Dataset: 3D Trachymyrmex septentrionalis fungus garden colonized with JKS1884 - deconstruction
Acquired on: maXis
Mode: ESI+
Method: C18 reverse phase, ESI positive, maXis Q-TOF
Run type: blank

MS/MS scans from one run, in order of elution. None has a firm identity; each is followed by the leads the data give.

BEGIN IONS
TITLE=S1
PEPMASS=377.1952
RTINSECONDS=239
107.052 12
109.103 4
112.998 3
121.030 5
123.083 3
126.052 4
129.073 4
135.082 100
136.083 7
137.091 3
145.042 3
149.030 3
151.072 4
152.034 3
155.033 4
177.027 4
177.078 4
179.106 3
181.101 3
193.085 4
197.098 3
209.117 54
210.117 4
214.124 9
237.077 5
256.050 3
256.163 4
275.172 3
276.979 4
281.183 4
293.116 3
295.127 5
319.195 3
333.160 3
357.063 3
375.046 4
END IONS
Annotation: Ion formula probably C21H29O6+. This scan alone may not settle the call. Much of the strong signal is not assigned to this ion.

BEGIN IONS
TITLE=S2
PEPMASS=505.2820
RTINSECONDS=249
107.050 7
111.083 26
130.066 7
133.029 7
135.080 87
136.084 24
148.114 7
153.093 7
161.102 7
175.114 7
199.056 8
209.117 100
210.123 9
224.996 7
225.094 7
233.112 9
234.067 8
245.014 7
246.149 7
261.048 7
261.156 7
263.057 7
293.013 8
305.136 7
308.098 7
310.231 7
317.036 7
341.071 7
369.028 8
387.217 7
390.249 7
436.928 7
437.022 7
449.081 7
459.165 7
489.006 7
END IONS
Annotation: By mass alone: 130.066 C9H8N+, 107.050 C7H7O+. Formula: undetermined. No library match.

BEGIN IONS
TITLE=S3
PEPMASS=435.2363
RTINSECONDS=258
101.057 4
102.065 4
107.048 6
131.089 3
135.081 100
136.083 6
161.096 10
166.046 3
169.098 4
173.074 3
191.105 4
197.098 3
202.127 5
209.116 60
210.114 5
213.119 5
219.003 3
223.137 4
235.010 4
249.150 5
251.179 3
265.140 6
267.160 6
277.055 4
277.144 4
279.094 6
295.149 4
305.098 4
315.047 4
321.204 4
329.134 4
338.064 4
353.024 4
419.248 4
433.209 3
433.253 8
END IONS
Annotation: [M+H]+ of C24H34O7, probably CC(O)COCC(O)COc1ccc(C(C)(C)c2ccc(OCC(O)CO)cc2)cc1. Class: Benzene and substituted derivatives. Confidence 0.72.
Assigned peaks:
- 107.048 C7H7O+
- 135.081 C9H11O+
- 161.096 C11H13O+
- 249.150 C15H21O3+
- 267.160 C15H23O4+ from *C(C)(C)c1ccc(OCC(O)COCC(C)O)cc1
- 277.144 C16H21O4+
Possible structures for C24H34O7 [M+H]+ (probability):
- CC(O)COCC(O)COc1ccc(C(C)(C)c2ccc(OCC(O)CO)cc2)cc1 (72%)
- other (28%)

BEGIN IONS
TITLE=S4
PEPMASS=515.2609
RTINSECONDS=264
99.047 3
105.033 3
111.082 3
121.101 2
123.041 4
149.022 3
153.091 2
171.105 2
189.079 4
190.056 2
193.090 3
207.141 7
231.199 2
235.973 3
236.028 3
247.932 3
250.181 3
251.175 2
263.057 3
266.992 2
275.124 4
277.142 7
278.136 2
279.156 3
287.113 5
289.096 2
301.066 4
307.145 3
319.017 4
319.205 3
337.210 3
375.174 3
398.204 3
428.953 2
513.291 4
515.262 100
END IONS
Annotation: The ion is C27H40NaO8+. This ion alone may not settle the call.

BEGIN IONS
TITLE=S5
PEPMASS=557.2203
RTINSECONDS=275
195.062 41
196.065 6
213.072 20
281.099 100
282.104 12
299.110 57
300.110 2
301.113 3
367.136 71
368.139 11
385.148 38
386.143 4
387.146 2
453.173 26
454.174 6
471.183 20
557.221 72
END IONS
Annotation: [M+Na]+ of C24H38O13, probably CC(O)CC(=O)OC(C)CC(=O)OC(C)CC(=O)OC(C)CC(=O)OC(C)CC(=O)OC(C)CC(=O)O. Class: Carboxylic acids and derivatives. Confidence 0.79.
Assigned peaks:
- 195.062 C8H12NaO4+
- 281.099 C12H18NaO6+
- 299.110 C12H20NaO7+
- 367.136 C16H24NaO8+
- 385.148 C16H26NaO9+
- 453.173 C20H30NaO10+
- 471.183 C20H32NaO11+ (loss of C4H6O2)
- 557.221 C24H38NaO13+ precursor
Possible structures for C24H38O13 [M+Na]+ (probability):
- CC(O)CC(=O)OC(C)CC(=O)OC(C)CC(=O)OC(C)CC(=O)OC(C)CC(=O)OC(C)CC(=O)O (79%)
- other (21%)

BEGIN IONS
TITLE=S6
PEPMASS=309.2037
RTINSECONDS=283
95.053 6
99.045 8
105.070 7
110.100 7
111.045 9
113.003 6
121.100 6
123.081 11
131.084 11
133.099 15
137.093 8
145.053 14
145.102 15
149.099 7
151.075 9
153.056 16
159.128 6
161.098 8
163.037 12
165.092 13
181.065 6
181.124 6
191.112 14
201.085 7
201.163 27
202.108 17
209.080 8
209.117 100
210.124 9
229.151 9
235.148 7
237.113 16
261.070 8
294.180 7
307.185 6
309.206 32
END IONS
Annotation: By mass alone: 105.070 C8H9+. Formula candidates: C18H29O4+ (score 0.12, explains 42%). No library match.

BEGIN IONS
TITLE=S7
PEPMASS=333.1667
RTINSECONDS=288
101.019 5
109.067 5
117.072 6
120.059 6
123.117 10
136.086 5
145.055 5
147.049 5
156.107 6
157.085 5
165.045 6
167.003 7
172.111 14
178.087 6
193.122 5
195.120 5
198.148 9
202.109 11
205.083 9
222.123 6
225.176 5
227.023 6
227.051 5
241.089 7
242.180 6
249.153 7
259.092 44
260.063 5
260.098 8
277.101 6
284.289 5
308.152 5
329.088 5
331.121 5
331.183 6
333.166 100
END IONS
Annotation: The ion is C17H26NaO5+. This ion alone may not settle the call.

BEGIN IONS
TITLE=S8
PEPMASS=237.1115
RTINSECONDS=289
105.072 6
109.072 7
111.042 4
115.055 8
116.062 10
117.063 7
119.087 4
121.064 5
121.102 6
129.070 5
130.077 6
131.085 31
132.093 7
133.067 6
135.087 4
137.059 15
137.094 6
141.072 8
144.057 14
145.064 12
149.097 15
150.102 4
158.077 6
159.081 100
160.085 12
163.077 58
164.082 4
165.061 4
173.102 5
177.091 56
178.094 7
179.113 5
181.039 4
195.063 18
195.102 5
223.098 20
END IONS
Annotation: C13H17O4+; most likely C13H16O4 as [M+H]+. No structure assigned. Confidence 0.88.
Assigned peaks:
- 115.055 C9H7+
- 116.062 C9H8+•
- 121.102 C9H13+
- 129.070 C10H9+
- 131.085 C10H11+
- 137.059 C8H9O2+
- 144.057 C10H8O+•
- 145.064 C10H9O+ (loss of C3H8O3)
- 149.097 C10H13O+ (loss of C3H4O3)
- 159.081 C11H11O+ (loss of C2H6O3)
- 177.091 C11H13O2+ (loss of C2H4O2)
- 195.102 C11H15O3+ (loss of C2H2O)
- 223.098 C12H15O4+ (loss of CH2)

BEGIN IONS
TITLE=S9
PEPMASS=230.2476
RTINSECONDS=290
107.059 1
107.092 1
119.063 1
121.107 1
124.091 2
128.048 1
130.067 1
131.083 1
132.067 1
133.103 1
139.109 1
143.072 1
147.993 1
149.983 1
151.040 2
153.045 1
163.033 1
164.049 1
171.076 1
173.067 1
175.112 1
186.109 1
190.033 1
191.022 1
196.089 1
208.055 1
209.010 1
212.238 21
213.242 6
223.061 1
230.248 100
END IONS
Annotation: C14H32NO+; most likely C14H31NO as [M+H]+. No structure assigned. Confidence 0.71.
Assigned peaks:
- 212.238 C14H30N+ (loss of H2O)
- 230.248 C14H32NO+ precursor

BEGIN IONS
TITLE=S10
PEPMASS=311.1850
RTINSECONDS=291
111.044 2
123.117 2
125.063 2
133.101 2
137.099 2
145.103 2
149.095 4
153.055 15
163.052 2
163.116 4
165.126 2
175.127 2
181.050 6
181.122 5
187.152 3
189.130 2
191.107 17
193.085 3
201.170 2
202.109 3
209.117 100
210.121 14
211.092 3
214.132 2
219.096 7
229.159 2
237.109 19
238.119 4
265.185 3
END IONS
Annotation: C17H27O5+; most likely C17H26O5 as [M+H]+. No structure assigned. Confidence 0.87.
Assigned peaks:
- 153.055 C8H9O3+
- 181.050 C9H9O4+
- 181.122 C11H17O2+
- 191.107 C12H15O2+
- 209.117 C12H17O3+

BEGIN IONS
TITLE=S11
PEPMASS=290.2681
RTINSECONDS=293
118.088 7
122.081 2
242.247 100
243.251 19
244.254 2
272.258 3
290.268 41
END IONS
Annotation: C16H36NO3+; most likely C16H35NO3 as [M+H]+. No structure assigned. Class: Organonitrogen compounds. Confidence 0.80.
Assigned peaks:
- 242.247 C15H32NO+ (loss of CH4O2)
- 290.268 C16H36NO3+ precursor
Possible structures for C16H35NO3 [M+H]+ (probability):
- N,N-bis(2-hydroxyethyl)dodecan-1-amine oxide, CCCCCCCCCCCC[N+]([O-])(CCO)CCO (46%)
- other (54%)

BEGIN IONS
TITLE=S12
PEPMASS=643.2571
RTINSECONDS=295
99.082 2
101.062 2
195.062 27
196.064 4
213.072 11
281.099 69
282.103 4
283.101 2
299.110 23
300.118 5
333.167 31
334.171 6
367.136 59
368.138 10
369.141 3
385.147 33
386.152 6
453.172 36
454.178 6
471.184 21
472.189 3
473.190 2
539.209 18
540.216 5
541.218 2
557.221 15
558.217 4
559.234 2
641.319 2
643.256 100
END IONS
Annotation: [M+Na]+ of C28H44O15, probably CC(O)CC(=O)OC(C)CC(=O)OC(C)CC(=O)OC(C)CC(=O)OC(C)CC(=O)OC(C)CC(=O)OC(C)CC(=O)O. Class: Carboxylic acids and derivatives. Confidence 0.78.
Assigned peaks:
- 195.062 C8H12NaO4+
- 281.099 C12H18NaO6+
- 299.110 C12H20NaO7+
- 333.167 C17H26NaO5+
- 367.136 C16H24NaO8+
- 385.147 C16H26NaO9+
- 453.172 C20H30NaO10+
- 539.209 C24H36NaO12+
- 643.256 C28H44NaO15+ precursor
Possible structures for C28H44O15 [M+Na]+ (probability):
- CC(O)CC(=O)OC(C)CC(=O)OC(C)CC(=O)OC(C)CC(=O)OC(C)CC(=O)OC(C)CC(=O)OC(C)CC(=O)O (78%)
- other (22%)

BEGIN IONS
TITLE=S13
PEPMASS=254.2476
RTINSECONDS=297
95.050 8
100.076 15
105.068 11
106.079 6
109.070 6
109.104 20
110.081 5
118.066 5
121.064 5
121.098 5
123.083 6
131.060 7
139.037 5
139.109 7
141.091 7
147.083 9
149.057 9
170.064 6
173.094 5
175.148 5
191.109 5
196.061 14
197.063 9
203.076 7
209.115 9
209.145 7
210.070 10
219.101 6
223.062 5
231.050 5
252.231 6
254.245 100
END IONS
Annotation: By mass alone: 100.076 C5H10NO+. Formula: undetermined. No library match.

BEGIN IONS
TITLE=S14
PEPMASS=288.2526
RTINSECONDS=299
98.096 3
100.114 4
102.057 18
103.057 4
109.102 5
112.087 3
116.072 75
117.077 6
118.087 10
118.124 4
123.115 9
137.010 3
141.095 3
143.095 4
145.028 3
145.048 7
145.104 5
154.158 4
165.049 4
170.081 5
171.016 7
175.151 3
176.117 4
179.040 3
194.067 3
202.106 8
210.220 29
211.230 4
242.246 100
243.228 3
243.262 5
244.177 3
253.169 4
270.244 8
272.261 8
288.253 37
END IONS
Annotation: C16H34NO3+; most likely C16H33NO3 as [M+H]+. No structure assigned.

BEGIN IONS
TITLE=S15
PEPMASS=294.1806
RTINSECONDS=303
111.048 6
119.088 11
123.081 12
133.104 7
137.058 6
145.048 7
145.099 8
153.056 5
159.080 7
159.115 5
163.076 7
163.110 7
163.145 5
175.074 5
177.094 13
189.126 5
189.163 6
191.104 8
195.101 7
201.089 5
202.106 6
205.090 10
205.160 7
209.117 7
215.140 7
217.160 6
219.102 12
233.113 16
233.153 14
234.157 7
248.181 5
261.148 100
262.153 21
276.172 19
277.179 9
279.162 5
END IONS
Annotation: Neutral losses: H2O to 276.172. Formula candidates: C15H24N3O3+ (score 0.86, explains 62%). Top candidate: [M+H]+ of C15H23N3O3. Under C15H24N3O3+: fragment formulas: 276.172 C15H22N3O2+, 219.102 C13H15O3+, 215.140 C10H19N2O3+, 209.117 C12H17O3+, 163.145 C7H19N2O2+, 163.076 C10H11O2+, 159.080 C11H11O+, 123.081 C8H11O+. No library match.

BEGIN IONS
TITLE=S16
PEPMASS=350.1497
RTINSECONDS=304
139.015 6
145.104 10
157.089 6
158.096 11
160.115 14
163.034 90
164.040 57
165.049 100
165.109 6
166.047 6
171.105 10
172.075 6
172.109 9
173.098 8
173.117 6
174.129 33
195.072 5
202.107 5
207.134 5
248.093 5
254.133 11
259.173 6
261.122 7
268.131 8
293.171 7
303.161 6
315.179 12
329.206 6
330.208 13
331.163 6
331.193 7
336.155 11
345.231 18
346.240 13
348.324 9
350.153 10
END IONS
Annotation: By mass alone: 174.129 C12H16N+, 158.096 C11H12N+. Formula: undetermined. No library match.
